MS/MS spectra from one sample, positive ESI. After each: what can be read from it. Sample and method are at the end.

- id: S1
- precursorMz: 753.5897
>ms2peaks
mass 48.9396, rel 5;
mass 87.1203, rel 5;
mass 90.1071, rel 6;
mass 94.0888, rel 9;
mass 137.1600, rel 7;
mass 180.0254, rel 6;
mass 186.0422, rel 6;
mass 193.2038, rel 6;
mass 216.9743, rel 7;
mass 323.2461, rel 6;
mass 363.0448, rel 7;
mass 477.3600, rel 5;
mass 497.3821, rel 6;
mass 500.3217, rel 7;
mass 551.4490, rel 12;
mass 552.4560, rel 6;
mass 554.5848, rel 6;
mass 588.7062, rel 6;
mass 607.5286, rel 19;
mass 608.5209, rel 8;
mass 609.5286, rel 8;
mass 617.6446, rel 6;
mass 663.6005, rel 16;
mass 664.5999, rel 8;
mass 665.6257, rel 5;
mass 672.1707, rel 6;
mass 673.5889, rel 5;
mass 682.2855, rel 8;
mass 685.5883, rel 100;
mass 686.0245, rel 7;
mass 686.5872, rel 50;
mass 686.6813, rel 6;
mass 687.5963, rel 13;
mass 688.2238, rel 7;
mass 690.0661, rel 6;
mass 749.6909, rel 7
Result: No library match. Formula candidates: C43H82N2O6P+ (70% of fragment height). Precursor loses C6H10O4 to 607.5286. Observed at 13.1 min.

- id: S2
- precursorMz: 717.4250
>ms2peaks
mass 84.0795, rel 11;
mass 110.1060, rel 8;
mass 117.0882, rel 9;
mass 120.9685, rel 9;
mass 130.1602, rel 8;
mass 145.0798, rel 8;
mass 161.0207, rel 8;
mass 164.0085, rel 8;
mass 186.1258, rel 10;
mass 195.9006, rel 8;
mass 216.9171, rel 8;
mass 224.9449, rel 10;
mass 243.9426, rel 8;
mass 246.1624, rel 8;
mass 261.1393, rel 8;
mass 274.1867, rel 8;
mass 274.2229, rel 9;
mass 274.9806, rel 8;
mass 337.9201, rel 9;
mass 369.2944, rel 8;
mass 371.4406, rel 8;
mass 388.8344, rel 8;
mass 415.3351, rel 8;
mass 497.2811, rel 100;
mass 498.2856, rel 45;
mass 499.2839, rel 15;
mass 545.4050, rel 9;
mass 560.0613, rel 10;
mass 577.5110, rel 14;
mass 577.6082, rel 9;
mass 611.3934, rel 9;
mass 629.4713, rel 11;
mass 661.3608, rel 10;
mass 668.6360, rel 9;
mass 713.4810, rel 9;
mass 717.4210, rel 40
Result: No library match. No formula scored well. Precursor loses C4H8 to 661.3608. By mass alone: 84.0795 C5H10N+. Observed at 12.0 min.

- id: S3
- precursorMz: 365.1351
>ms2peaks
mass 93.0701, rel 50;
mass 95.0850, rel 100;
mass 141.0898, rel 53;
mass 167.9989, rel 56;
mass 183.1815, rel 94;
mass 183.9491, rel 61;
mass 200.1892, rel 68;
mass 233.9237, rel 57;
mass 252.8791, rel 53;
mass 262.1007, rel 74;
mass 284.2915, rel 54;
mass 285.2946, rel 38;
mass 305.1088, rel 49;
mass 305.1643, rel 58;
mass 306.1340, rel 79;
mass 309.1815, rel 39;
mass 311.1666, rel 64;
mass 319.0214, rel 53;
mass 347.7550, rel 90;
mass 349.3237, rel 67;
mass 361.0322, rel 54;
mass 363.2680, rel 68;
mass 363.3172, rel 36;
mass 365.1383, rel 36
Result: Best ion formula, uncertain: C20H22NaO5+. The call may need more than this one scan. Much of the strong signal is not assigned to this ion. Observed at 10.5 min.

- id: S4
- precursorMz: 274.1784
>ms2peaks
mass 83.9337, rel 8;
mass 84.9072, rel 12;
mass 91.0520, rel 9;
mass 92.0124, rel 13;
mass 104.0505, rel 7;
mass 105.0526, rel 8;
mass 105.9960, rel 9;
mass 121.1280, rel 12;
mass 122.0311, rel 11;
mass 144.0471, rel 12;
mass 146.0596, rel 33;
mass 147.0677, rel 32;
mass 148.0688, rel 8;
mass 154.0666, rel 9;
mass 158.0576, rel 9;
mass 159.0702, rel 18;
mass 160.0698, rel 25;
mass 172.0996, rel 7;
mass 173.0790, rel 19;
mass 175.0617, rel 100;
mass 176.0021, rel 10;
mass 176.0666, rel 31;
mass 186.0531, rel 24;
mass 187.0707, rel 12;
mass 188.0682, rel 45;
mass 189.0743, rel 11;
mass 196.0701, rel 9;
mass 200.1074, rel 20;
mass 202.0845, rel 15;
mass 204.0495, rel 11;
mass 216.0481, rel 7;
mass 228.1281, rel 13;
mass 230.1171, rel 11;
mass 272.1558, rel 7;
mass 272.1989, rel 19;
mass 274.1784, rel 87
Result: Likely formula C17H23NO2 ([M+H]+, ion C17H24NO2+). Observed at 11.7 min.

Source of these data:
Species: Pseudomonas aeruginosa
Instrument: maXis
Preparation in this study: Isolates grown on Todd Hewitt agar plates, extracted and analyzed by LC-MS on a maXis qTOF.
Medium: Todd Hewitt agar
Material: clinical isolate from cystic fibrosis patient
Study: CF Strains Todd Hewitt Agar
Keywords: Cystic fibrosis, bacterial isolates
MassIVE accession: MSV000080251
